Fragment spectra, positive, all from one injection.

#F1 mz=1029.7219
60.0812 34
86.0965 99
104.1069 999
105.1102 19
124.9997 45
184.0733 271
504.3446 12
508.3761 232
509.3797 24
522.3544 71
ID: By mass alone: 104.1069 C5H14NO+, 86.0965 C5H12N+. Possible markers: 104.1069 (choline). It comes off at 4.5 min.

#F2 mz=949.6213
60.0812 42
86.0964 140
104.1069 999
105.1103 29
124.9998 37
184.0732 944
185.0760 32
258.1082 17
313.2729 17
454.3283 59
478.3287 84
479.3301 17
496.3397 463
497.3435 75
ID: By mass alone: 104.1069 C5H14NO+, 86.0964 C5H12N+. Possible markers: 104.1069 (choline). It comes off at 4.3 min.

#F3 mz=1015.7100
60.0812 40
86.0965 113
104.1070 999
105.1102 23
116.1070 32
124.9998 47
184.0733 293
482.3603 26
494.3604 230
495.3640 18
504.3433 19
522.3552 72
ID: By mass alone: 104.1070 C5H14NO+, 86.0965 C5H12N+. Possible markers: 104.1070 (choline). It comes off at 4.4 min.

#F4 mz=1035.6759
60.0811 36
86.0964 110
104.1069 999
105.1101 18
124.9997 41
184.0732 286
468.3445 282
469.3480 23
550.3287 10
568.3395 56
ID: By mass alone: 104.1069 C5H14NO+, 86.0964 C5H12N+. Possible markers: 104.1069 (choline). It comes off at 4.2 min.

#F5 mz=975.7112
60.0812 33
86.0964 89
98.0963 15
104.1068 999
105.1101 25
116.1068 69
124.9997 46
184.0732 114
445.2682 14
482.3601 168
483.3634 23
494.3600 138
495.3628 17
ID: By mass alone: 104.1068 C5H14NO+, 86.0964 C5H12N+. Possible markers: 104.1068 (choline). It comes off at 4.4 min.

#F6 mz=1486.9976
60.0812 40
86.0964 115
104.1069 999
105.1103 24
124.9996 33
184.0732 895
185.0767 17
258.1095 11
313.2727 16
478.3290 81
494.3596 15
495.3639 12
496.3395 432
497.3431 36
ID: By mass alone: 104.1069 C5H14NO+, 86.0964 C5H12N+. Possible markers: 104.1069 (choline). It comes off at 4.3 min.

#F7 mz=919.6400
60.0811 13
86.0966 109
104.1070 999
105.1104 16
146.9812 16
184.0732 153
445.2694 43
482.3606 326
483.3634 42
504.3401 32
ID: By mass alone: 104.1070 C5H14NO+, 86.0966 C5H12N+. Possible markers: 104.1070 (choline). It comes off at 4.4 min.

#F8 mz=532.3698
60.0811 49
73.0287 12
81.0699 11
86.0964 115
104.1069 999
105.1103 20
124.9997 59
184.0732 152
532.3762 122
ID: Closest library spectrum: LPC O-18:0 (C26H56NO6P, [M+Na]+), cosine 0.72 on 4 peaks; too weak to name it. By mass alone: 104.1069 C5H14NO+, 86.0964 C5H12N+. Possible markers: 104.1069 (choline). It comes off at 4.4 min.

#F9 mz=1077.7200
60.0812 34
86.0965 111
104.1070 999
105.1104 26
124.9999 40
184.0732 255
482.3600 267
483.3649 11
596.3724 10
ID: By mass alone: 104.1070 C5H14NO+, 86.0965 C5H12N+. Possible markers: 104.1070 (choline). It comes off at 4.4 min.

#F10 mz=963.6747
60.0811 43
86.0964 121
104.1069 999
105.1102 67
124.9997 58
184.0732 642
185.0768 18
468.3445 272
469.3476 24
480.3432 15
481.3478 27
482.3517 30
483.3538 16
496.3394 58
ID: By mass alone: 104.1069 C5H14NO+, 86.0964 C5H12N+. Possible markers: 104.1069 (choline). It comes off at 4.2 min.

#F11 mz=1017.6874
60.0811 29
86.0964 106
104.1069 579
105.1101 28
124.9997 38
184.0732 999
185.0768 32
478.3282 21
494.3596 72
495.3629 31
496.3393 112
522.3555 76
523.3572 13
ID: By mass alone: 104.1069 C5H14NO+, 86.0964 C5H12N+. Possible markers: 104.1069 (choline). It comes off at 4.3 min.

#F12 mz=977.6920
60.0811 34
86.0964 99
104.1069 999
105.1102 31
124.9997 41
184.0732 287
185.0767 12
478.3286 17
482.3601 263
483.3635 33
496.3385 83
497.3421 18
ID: By mass alone: 104.1069 C5H14NO+, 86.0964 C5H12N+. Possible markers: 104.1069 (choline). It comes off at 4.3 min.

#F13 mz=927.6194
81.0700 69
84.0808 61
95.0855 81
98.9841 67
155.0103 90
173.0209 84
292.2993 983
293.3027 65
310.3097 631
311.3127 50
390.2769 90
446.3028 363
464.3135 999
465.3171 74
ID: Fragment formulas: 310.3097 C20H40NO+, 292.2993 C20H38N+, 155.0103 C3H8O5P+. Ion formula probably C46H93N2O12P2+. It comes off at 4.5 min.

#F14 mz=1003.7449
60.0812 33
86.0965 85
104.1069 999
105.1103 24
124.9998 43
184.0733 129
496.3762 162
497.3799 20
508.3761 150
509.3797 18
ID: By mass alone: 104.1069 C5H14NO+, 86.0965 C5H12N+. Possible markers: 104.1069 (choline). It comes off at 4.5 min.

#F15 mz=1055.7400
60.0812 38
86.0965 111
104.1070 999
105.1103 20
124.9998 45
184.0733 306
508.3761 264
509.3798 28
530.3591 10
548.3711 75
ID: By mass alone: 104.1070 C5H14NO+, 86.0965 C5H12N+. Possible markers: 104.1070 (choline). It comes off at 4.5 min.

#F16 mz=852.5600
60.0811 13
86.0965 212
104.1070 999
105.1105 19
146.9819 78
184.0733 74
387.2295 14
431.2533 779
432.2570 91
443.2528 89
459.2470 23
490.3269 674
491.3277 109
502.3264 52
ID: By mass alone: 104.1070 C5H14NO+, 86.0965 C5H12N+. Possible markers: 104.1070 (choline). It comes off at 4.2 min.

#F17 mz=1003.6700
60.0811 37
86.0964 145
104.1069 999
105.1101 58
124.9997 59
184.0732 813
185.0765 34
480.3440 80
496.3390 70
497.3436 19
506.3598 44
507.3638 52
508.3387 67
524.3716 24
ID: By mass alone: 104.1069 C5H14NO+, 86.0964 C5H12N+. Possible markers: 104.1069 (choline). It comes off at 4.2 min.

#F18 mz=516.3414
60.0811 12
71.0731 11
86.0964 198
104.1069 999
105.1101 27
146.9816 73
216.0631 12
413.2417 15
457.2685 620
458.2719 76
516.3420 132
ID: Ion C25H52NNaO6P+, likely [M+Na]+ of C25H52NO6P; structure open. It comes off at 4.4 min.

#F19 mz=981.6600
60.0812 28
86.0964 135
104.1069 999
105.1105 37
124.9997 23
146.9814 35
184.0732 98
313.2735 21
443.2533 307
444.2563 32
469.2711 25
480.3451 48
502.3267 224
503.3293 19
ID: Likely the lipid LPC O-16:1 (C24H50NO6P, [2M+Na]+). This ion alone may not settle the call. It comes off at 4.2 min.

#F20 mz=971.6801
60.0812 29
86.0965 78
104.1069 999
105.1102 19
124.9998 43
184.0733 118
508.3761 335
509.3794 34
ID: By mass alone: 104.1069 C5H14NO+, 86.0965 C5H12N+. Possible markers: 104.1069 (choline). It comes off at 4.5 min.

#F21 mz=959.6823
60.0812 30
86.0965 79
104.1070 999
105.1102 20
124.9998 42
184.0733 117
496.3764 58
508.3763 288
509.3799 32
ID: By mass alone: 104.1070 C5H14NO+, 86.0965 C5H12N+. Possible markers: 104.1070 (choline). It comes off at 4.5 min.

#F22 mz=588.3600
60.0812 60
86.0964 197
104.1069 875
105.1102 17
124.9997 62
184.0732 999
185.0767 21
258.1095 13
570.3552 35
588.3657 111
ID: By mass alone: 104.1069 C5H14NO+, 86.0964 C5H12N+, 60.0812 C3H10N+. Possible markers: 104.1069 (choline). It comes off at 4.2 min.

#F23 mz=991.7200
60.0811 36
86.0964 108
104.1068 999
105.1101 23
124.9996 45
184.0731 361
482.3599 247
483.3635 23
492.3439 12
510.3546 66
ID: By mass alone: 104.1068 C5H14NO+, 86.0964 C5H12N+. Possible markers: 104.1068 (choline). It comes off at 4.4 min.

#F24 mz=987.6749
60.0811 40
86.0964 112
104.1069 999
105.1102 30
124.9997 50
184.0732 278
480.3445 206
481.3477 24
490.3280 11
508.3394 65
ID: By mass alone: 104.1069 C5H14NO+, 86.0964 C5H12N+. Possible markers: 104.1069 (choline). It comes off at 4.2 min.

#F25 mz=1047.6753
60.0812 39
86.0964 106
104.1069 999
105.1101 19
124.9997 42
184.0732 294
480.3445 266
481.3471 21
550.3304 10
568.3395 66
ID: By mass alone: 104.1069 C5H14NO+, 86.0964 C5H12N+. Possible markers: 104.1069 (choline). It comes off at 4.2 min.

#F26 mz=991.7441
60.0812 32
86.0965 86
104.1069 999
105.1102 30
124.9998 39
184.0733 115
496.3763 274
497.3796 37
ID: Ion formula probably C50H109N2O12P2+. It comes off at 4.6 min.

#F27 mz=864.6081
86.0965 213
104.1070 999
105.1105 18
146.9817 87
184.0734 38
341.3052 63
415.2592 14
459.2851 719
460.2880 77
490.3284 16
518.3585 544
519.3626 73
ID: By mass alone: 104.1070 C5H14NO+, 86.0965 C5H12N+. Possible markers: 104.1070 (choline). It comes off at 4.6 min.

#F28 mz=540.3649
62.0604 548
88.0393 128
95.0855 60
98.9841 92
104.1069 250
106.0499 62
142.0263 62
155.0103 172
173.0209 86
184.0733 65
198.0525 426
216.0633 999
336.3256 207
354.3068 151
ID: Ion formula probably C26H55NO8P+. It comes off at 4.6 min.

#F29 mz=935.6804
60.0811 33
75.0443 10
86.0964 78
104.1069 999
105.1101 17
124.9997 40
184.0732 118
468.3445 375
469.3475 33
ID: A weak lead: LPC O-15:0, C23H50NO6P, [2M+H]+. This ion alone may not settle the call. It comes off at 4.2 min.

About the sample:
Source given for the study: environmental samples
Instrument: Q Exactive
Study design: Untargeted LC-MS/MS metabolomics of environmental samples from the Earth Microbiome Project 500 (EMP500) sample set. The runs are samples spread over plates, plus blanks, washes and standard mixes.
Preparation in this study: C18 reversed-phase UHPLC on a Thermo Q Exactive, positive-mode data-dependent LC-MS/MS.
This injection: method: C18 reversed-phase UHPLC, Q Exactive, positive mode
Study: EMP 500 Metabolomics
